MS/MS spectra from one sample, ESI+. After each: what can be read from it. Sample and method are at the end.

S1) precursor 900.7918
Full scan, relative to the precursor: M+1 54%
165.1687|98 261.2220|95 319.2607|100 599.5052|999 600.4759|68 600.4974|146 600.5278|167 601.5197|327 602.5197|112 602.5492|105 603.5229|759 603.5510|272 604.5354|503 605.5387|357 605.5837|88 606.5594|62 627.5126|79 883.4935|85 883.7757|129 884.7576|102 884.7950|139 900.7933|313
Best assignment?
Best ion formula, uncertain: C57H106NO6+. Estimated probability 0.65. It comes off at 8.7 min. Energy setting: 20.
Peak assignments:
261.2220 C18H29O+
319.2607 C21H35O2+
599.5052 C39H67O4+
600.4974 C38H66NO4+
601.5197 C39H69O4+
602.5197 C38H68NO4+
602.5492 C39H72NO3+
603.5510 C36H75O6+
604.5354 C38H70NO4+
605.5837 C40H77O3+
883.7757 C57H103O6+
900.7933 C57H106NO6+ precursor

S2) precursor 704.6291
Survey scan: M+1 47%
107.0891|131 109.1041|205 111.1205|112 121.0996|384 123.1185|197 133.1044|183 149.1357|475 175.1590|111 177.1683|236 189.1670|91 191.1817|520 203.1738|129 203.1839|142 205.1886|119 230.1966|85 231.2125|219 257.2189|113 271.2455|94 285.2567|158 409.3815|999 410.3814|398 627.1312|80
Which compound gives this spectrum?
Best ion formula, uncertain: C48H82NO2+. Much of the strong signal is not assigned to this ion. It comes off at 8.7 min. Energy setting: 20.

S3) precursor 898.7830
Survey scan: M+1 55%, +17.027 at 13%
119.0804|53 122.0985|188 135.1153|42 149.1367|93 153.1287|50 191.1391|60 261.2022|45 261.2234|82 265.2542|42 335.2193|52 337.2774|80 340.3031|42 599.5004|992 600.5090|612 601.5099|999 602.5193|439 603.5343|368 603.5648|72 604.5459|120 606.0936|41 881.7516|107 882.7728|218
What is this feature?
Composition C57H104NO6+; not identified further. Likely class: Glycerolipids. A better scan would help confirm this. Estimated probability 0.97. It comes off at 8.3 min. Energy setting: 20.
Peak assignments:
135.1153 C10H15+
153.1287 C10H17O+
261.2234 C18H29O+
265.2542 C18H33O+
335.2193 C20H31O4+
340.3031 C24H38N+
599.5004 C39H67O4+
602.5193 C38H68NO4+
603.5343 C39H71O4+
603.5648 C40H75O3+
604.5459 C35H74NO6+
881.7516 C57H101O6+

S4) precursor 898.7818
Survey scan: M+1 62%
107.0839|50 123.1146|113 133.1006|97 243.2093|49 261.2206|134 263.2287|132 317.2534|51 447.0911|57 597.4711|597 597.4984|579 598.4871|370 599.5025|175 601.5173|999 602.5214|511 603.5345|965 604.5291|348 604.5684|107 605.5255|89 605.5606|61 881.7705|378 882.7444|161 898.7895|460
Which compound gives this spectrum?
Composition C57H104NO6+; not identified further. Likely class: Glycerolipids. A better scan would help confirm this. Estimated probability 0.96. It comes off at 8.4 min. Energy setting: 20.
Peak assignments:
107.0839 C8H11+
133.1006 C10H13+
243.2093 C18H27+
261.2206 C18H29O+
598.4871 C38H64NO4+
601.5173 C39H69O4+
603.5345 C39H71O4+
604.5291 C38H70NO4+
604.5684 C39H74NO3+
605.5606 C43H73O+
898.7895 C57H104NO6+ precursor

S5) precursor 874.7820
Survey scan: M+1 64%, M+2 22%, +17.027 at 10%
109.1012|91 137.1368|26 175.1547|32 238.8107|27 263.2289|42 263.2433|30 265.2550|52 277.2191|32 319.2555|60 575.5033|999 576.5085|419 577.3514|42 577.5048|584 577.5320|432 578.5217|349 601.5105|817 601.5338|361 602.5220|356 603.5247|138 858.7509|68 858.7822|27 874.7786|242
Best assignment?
Composition C55H104NO6+; not identified further. Likely class: Glycerolipids. A better scan would help confirm this. Estimated probability 0.95. It comes off at 8.6 min. Energy setting: 20.
Peak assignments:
109.1012 C8H13+
265.2550 C18H33O+
575.5033 C37H67O4+
601.5338 C36H73O6+
858.7509 C54H100NO6+
874.7786 C55H104NO6+ precursor

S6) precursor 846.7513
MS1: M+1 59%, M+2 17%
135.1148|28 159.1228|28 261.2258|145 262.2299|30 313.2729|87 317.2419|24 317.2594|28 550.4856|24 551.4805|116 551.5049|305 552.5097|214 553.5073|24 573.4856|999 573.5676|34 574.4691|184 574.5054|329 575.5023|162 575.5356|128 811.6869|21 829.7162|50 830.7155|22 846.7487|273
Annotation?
Composition C53H100NO6+; not identified further. Likely class: Glycerolipids. A better scan would help confirm this. Estimated probability 0.93. It comes off at 8.2 min. Energy setting: 20.
Peak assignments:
313.2729 C19H37O3+
551.5049 C35H67O4+
573.4856 C37H65O4+
574.5054 C33H68NO6+
575.5023 C37H67O4+
575.5356 C38H71O3+
846.7487 C53H100NO6+ precursor

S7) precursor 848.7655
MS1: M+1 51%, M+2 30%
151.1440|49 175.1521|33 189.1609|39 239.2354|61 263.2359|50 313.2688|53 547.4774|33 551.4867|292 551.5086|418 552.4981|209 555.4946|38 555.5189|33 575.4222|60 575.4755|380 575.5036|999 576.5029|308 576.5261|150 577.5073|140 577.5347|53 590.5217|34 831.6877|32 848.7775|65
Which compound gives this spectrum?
Best ion formula, uncertain: C53H102NO6+. Likely class: Glycerolipids. Estimated probability 0.87. It comes off at 8.6 min. Energy setting: 20.
Peak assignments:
239.2354 C16H31O+
263.2359 C18H31O+
551.5086 C35H67O4+
552.4981 C34H66NO4+
575.5036 C37H67O4+
576.5029 C36H66NO4+
576.5261 C33H70NO6+
848.7775 C53H102NO6+ precursor

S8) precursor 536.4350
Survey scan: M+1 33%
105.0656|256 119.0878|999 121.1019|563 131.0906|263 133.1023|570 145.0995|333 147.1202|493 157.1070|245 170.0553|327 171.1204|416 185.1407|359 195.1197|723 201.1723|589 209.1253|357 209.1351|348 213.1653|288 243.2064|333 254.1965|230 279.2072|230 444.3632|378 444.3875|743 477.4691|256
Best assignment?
No formula scored well. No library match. It comes off at 8.1 min. Energy setting: 20.

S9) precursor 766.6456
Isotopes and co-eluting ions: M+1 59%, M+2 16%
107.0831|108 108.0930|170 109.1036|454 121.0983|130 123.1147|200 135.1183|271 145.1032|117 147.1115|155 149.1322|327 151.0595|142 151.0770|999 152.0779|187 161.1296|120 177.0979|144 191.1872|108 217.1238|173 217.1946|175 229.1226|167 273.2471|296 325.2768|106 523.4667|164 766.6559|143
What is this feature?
Fragments with one fitting formula: 147.1115 C6H15N2O2+, 135.1183 C10H15+. No formula scored well. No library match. It comes off at 8.0 min. Energy setting: 20.

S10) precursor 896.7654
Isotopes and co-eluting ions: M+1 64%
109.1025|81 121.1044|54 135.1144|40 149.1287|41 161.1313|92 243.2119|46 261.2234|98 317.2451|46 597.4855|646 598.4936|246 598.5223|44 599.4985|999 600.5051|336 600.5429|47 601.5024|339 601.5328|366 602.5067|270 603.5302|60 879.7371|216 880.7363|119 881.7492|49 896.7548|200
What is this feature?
Composition C57H102NO6+; not identified further. Likely class: Glycerolipids. A better scan would help confirm this. Estimated probability 0.97. It comes off at 8.0 min. Energy setting: 20.
Peak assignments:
109.1025 C8H13+
161.1313 C12H17+
243.2119 C18H27+
261.2234 C18H29O+
317.2451 C21H33O2+
597.4855 C39H65O4+
598.5223 C39H68NO3+
599.4985 C39H67O4+
600.5051 C38H66NO4+
603.5302 C39H71O4+
879.7371 C57H99O6+
880.7363 C56H98NO6+

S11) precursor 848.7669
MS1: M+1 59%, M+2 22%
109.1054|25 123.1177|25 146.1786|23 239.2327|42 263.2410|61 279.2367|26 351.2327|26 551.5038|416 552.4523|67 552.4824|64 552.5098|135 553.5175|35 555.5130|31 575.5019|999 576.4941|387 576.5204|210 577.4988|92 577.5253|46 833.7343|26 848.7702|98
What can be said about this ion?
Composition C53H102NO6+; not identified further. Likely class: Glycerolipids. A better scan would help confirm this. Estimated probability 0.96. It comes off at 8.6 min. Energy setting: 20.
Peak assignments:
551.5038 C35H67O4+
575.5019 C37H67O4+
576.4941 C36H66NO4+
576.5204 C33H70NO6+
848.7702 C53H102NO6+ precursor

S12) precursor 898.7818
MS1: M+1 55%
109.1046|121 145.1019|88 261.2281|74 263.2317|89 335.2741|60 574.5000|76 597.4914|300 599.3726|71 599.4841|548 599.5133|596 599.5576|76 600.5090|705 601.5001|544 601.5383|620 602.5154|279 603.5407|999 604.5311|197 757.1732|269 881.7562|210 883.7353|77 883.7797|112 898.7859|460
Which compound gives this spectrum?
Best ion formula, uncertain: C57H104NO6+. Likely class: Glycerolipids. Estimated probability 0.82. It comes off at 8.3 min. Energy setting: 20.
Peak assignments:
145.1019 C11H13+
335.2741 C25H35+
574.5000 C33H68NO6+
597.4914 C39H65O4+
599.5576 C37H75O5+
601.5383 C36H73O6+
602.5154 C38H68NO4+
603.5407 C39H71O4+
604.5311 C38H70NO4+
881.7562 C57H101O6+
898.7859 C57H104NO6+ precursor

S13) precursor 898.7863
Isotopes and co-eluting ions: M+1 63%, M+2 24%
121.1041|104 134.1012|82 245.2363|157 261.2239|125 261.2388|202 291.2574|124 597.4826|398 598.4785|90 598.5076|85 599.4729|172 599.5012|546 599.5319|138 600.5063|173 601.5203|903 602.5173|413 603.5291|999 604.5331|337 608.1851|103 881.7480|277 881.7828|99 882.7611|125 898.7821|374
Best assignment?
Best ion formula, uncertain: C57H104NO6+. Likely class: Glycerolipids. Estimated probability 0.88. It comes off at 8.4 min. Energy setting: 20.
Peak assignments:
261.2239 C18H29O+
597.4826 C39H65O4+
598.4785 C38H64NO4+
598.5076 C35H68NO6+
599.4729 C38H63O5+
599.5012 C39H67O4+
601.5203 C39H69O4+
602.5173 C38H68NO4+
603.5291 C39H71O4+
882.7611 C56H100NO6+
898.7821 C57H104NO6+ precursor

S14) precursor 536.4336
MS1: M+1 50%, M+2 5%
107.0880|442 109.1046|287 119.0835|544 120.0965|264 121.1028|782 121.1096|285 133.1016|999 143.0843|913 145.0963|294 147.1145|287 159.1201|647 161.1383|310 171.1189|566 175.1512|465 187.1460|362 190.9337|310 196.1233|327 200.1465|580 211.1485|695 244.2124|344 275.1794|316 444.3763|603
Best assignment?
Fragments with one fitting formula: 133.1016 C10H13+. No formula scored well. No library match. It comes off at 8.0 min. Energy setting: 20.

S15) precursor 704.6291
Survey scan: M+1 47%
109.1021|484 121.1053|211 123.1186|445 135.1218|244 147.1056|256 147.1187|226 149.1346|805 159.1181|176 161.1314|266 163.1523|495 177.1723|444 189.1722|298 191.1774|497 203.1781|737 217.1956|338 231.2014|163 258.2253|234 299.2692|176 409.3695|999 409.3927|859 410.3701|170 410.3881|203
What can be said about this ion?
Best ion formula, uncertain: C48H82NO2+. A better scan would help confirm this. Estimated probability 0.88. It comes off at 8.7 min. Energy setting: 20.
Peak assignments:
109.1021 C8H13+
123.1186 C9H15+
159.1181 C12H15+
161.1314 C12H17+
191.1774 C14H23+
203.1781 C15H23+
217.1956 C16H25+

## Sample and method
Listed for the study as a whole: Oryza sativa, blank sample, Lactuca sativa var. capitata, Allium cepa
Mass spectrometer: Waters Xevo G2 Q-Tof
Run details: organism: Cucumis melo; tissue: leaf, stem; growth med: soil (promix and vermiculite)
Title: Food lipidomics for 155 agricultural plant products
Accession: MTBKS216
